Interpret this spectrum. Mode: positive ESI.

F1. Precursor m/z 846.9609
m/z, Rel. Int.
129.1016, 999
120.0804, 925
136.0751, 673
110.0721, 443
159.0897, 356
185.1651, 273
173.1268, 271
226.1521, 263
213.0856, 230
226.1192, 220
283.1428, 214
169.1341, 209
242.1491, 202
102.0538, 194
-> Small ions: 102.0538 C4H8NO2+. No confident formula. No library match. Observed at 411 s.

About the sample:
Source: Homo sapiens
MS platform: maXis
Preparation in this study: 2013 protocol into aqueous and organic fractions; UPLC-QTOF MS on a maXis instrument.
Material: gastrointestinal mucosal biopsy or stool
Method: aqueous extract, maXis
Title: Human dataset
MassIVE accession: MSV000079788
